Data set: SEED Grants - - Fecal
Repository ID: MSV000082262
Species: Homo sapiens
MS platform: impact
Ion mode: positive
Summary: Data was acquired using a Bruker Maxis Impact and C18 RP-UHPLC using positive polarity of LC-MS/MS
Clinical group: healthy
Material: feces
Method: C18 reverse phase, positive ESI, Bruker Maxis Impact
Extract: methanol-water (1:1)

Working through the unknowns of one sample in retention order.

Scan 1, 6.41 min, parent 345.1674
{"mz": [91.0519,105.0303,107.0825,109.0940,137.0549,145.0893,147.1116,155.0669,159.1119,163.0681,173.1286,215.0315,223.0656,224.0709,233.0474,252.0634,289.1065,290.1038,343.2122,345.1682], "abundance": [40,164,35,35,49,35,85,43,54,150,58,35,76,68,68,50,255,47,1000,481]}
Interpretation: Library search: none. Formula: undetermined. Neutral losses: C4H8 to 289.1065. Small ions: 147.1116 C6H15N2O2+.

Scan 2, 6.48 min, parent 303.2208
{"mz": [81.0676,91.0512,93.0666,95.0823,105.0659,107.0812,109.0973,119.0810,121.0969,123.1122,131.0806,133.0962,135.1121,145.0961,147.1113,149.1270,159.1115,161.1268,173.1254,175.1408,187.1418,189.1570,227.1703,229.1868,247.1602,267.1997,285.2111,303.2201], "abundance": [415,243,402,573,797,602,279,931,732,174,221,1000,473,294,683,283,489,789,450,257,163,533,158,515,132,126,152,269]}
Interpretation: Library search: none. Formula: undetermined. Neutral losses: H2O to 285.2111, 2 H2O to 267.1997, C4H8 to 247.1602. Small ions: 149.1270 C6H17N2O2+.

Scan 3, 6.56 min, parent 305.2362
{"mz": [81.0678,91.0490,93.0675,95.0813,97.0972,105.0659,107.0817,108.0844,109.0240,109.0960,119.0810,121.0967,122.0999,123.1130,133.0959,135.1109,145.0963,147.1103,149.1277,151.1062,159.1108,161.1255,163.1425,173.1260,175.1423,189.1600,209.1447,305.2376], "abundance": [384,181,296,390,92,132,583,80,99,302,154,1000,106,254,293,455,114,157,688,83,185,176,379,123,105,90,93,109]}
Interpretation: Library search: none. Formula: undetermined.

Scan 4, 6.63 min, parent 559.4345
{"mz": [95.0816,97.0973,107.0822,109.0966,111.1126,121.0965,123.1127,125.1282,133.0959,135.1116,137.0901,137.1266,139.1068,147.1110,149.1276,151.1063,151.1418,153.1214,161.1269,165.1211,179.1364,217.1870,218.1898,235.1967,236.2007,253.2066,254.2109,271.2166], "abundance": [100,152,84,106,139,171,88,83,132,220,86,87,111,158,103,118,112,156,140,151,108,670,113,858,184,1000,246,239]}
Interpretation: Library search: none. Formula: undetermined. Small ions: 151.1063 C5H15N2O3+, 135.1116 C5H15N2O2+, 133.0959 C5H13N2O2+.

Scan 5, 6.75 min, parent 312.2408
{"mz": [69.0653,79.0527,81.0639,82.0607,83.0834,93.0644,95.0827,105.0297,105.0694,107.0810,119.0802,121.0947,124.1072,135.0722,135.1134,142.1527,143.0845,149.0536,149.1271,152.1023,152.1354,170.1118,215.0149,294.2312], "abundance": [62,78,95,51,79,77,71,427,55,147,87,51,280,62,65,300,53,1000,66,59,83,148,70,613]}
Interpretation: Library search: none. Formula: undetermined. Neutral losses: H2O to 294.2312. Small ions: 149.1271 C6H17N2O2+, 119.0802 C4H11N2O2+.

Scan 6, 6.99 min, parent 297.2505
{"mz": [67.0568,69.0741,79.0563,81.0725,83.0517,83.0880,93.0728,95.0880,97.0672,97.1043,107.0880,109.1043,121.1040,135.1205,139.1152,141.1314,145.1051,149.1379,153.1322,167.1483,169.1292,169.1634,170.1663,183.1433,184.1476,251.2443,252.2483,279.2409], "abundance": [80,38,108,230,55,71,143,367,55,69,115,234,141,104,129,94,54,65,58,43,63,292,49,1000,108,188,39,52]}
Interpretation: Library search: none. Formula: undetermined. Neutral losses: CH2O2 to 251.2443. Small ions: 79.0563 C6H7+.

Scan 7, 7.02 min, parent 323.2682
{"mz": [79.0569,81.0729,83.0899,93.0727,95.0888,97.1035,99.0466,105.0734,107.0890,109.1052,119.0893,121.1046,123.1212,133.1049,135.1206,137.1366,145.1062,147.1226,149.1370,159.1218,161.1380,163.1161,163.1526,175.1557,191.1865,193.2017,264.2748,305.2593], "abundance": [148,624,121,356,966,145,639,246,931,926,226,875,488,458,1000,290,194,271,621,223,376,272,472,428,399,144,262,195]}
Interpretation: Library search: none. Formula: undetermined. Neutral losses: H2O to 305.2593.

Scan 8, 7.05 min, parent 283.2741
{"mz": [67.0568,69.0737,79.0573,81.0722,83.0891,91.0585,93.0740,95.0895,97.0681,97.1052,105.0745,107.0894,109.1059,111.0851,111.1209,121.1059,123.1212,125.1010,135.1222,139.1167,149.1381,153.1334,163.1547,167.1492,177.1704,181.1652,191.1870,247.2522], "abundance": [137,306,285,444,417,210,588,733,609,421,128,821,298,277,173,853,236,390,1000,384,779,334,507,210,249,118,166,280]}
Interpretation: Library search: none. Formula: undetermined. Neutral losses: 2 H2O to 247.2522.

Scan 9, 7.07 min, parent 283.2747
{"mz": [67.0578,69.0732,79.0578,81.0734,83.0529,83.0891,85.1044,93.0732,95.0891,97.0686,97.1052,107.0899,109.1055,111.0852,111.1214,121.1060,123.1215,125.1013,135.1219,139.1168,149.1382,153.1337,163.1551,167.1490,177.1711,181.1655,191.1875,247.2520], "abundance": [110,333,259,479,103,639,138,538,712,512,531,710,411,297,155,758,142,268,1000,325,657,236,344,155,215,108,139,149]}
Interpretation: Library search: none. Formula: undetermined. Neutral losses: 2 H2O to 247.2520.

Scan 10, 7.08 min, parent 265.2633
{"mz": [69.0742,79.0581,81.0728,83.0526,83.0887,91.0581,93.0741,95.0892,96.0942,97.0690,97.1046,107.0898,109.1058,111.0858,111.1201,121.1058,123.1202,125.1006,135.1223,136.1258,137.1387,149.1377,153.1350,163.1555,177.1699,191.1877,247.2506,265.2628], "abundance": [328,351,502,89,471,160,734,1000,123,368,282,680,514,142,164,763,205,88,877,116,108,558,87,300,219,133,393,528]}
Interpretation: Ion formula probably C17H33N2+. Much of the strong signal is not assigned to this ion.

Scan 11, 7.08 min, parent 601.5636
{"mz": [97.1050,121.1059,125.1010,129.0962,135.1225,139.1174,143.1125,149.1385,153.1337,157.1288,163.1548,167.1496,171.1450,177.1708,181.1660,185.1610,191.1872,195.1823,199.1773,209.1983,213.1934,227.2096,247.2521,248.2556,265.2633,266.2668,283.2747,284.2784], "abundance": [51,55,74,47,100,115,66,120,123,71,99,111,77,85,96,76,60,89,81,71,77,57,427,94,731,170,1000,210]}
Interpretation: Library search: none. Formula: undetermined. Small ions: 163.1548 C6H19N4O+, 149.1385 C5H17N4O+.

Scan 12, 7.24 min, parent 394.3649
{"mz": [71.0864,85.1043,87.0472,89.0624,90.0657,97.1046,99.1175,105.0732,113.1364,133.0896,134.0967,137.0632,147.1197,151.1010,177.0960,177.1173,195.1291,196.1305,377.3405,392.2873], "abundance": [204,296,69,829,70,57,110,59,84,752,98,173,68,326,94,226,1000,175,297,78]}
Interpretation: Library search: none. Formula: undetermined. Neutral losses: NH3 to 377.3405. Small ions: 99.1175 C7H15+, 71.0864 C5H11+.

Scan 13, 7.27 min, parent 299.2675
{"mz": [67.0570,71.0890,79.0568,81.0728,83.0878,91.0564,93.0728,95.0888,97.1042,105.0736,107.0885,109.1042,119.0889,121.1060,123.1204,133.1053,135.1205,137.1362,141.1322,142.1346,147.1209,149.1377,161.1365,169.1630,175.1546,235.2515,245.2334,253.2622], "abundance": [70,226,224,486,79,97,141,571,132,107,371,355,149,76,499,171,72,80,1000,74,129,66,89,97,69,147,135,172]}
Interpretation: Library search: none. Formula: undetermined. Neutral losses: CH2O2 to 253.2622, 3 H2O to 245.2334, CH2O2 + H2O to 235.2515.

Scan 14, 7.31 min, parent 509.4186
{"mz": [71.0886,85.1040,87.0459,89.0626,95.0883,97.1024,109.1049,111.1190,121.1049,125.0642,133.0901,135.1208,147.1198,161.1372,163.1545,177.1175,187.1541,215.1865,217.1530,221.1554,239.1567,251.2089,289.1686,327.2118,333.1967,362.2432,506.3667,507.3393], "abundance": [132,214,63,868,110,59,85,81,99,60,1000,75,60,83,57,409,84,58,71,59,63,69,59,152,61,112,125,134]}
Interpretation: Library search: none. Formula: undetermined. Small ions: 163.1545 C6H19N4O+, 97.1024 C7H13+, 87.0459 C4H7O2+.

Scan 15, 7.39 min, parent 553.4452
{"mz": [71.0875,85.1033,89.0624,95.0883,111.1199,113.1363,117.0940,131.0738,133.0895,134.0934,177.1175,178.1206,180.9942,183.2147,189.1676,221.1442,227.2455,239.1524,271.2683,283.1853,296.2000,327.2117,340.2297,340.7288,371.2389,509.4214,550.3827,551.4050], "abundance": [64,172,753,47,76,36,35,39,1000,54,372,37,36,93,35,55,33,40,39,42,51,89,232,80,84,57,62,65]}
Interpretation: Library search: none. Formula: undetermined. Small ions: 85.1033 C6H13+, 71.0875 C5H11+.
